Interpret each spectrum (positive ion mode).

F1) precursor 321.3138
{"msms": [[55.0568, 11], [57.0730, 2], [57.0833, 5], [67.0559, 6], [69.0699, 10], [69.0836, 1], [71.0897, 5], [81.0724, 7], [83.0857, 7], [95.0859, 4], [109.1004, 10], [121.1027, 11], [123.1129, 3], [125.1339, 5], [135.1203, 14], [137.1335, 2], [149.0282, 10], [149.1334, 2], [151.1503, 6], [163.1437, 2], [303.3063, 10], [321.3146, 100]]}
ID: Ion formula C22H41O+; adduct and structure open. RT = 4.5 min

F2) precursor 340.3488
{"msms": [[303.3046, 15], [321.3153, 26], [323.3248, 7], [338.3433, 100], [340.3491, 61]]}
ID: Ion formula probably C22H44NO+. What was isolated is the M+2 isotope of that ion. Estimated probability 0.76. RT = 4.5 min

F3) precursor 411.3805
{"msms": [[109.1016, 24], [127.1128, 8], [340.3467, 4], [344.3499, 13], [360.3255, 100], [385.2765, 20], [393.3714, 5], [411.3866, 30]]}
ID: Ion formula probably C26H51O3+. A better scan would help confirm this. Much of the strong signal is not assigned to this ion. RT = 4.5 min

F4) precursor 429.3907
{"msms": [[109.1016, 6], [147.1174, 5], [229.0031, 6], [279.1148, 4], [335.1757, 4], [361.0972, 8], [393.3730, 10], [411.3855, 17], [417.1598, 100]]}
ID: Ion formula probably C26H53O4+. Much of the strong signal is not assigned to this ion. RT = 4.6 min

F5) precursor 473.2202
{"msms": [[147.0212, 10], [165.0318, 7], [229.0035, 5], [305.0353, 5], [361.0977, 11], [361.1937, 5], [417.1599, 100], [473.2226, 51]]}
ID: Ranked ion formulas (unconfirmed): C23H39O6P2+ (score 0.31, explains 96%). Precursor loses C4H8 to 417.1599. RT = 4.6 min

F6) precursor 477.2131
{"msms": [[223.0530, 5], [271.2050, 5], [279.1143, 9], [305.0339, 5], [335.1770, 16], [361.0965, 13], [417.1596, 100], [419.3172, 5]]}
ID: Ranked ion formulas (unconfirmed): C20H40NaO7P2+ (score 0.10, explains 88%). RT = 4.6 min

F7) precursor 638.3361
{"msms": [[213.1639, 4, "C16H21+"], [215.1432, 9, "C15H19O+"], [223.0516, 12], [241.1957, 4, "C18H25+"], [243.1747, 5, "C17H23O+"], [271.2053, 18, "C19H27O+"], [279.1142, 17], [297.1254, 5, "C15H22O4P+"], [335.1766, 24], [397.0596, 9, "C17H19O7P2+"], [433.1535, 7, "C19H31O7P2+"], [453.1211, 25, "C21H27O7P2+ (C12H27N lost)"], [509.1833, 64, "C25H35O7P2+ (C8H19N lost)"], [565.2450, 70, "C29H43O7P2+ (C4H11N lost)"], [619.3343, 6], [621.3074, 100, "C33H51O7P2+ (NH3 lost)"], [622.3624, 11], [622.7462, 11], [622.9502, 8], [623.1283, 13], [623.3168, 6], [623.5294, 34], [638.3347, 13, "C33H54NO7P2+ precursor"]]}
ID: Ion formula probably C33H54NO7P2+. Estimated probability 0.59. RT = 4.6 min.
Possible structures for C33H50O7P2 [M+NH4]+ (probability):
- CC(C)(C)c1ccc(OP2OCC3(CO2)COP(=O)(Oc2ccc(C(C)(C)C)cc2C(C)(C)C)OC3)c(C(C)(C)C)c1, p=0.39
- not listed, p=0.61

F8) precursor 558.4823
{"msms": [[121.1045, 4], [135.1167, 5, "C10H15+"], [149.1358, 6], [303.3044, 11, "C22H39+"], [321.3156, 10, "C22H41O+"], [337.3138, 16], [338.3426, 100, "C22H44NO+"], [523.4395, 10], [541.4509, 6], [558.4858, 8, "C36H64NO3+ precursor"]]}
ID: Ion formula probably C36H64NO3+. A better scan would help confirm this. Estimated probability 0.71. RT = 4.7 min

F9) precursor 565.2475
{"msms": [[215.1436, 3, "C15H19O+"], [223.0528, 14, "C11H12O3P+"], [271.2068, 5, "C19H27O+"], [279.1157, 10], [335.1787, 6], [338.3413, 7], [397.0584, 3, "C17H19O7P2+ (C12H24 lost)"], [413.3284, 2], [431.3368, 3], [453.1226, 15, "C21H27O7P2+ (C8H16 lost)"], [509.1851, 58, "C25H35O7P2+ (C4H8 lost)"], [565.2471, 100, "C29H43O7P2+ precursor"]]}
ID: Ion formula probably C29H43O7P2+. Estimated probability 0.58. RT = 4.7 min

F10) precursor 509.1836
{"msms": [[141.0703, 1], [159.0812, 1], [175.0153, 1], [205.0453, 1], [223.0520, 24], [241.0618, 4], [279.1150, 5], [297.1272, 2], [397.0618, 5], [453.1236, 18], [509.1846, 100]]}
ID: Likely metal adduct ion. Estimated probability 0.66. RT = 4.7 min

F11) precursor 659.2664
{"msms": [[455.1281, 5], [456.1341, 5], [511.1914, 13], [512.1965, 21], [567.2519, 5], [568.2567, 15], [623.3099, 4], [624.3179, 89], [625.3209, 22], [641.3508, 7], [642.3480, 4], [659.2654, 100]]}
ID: Ion formula probably C33H50KO7P2+. Another ion of the same compound would help confirm this. RT = 4.7 min

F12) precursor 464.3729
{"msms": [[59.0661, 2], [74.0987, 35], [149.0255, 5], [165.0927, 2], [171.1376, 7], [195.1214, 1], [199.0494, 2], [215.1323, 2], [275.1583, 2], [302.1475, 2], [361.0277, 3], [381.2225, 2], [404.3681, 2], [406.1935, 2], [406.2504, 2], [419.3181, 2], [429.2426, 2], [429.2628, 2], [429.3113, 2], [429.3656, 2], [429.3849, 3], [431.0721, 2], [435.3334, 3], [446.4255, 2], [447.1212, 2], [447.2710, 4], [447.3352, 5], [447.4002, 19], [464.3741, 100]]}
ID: Ion formula probably C28H50NO4+. A better scan would help confirm this. RT = 4.9 min

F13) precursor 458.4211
{"msms": [[156.1390, 2, "C9H18NO+"], [174.1488, 8, "C9H20NO2+"], [325.3108, 19, "C21H41O2+ (C6H15NO2 lost)"], [440.4099, 1, "C27H54NO3+ (H2O lost)"], [441.3918, 1, "C27H53O4+ (NH3 lost)"], [449.3393, 13], [458.4211, 100, "C27H56NO4+ precursor"]]}
ID: Likely formula C27H55NO4 ([M+H]+, ion C27H56NO4+). Class: Fatty Acyls. Estimated probability 0.86. RT = 4.9 min

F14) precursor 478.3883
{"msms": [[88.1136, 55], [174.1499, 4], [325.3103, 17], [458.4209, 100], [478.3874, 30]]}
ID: Ion formula probably C29H52NO4+. A better scan would help confirm this. Much of the strong signal is not assigned to this ion. RT = 4.9 min

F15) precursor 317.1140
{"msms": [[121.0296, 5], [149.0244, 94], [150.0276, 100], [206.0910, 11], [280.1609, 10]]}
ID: Ion formula C16H22KO4+; adduct and structure open. RT = 5.0 min

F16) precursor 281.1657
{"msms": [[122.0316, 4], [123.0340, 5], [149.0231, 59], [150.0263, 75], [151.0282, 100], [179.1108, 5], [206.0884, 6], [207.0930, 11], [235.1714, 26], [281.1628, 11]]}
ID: Ion formula probably C16H23O4+. What was isolated is the M+2 isotope of that ion. RT = 5.0 min

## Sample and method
Source: Mus musculus
Sample: sex: male; time: 1 year old; method: QTOF positive mode; material: retinal tissue
Project: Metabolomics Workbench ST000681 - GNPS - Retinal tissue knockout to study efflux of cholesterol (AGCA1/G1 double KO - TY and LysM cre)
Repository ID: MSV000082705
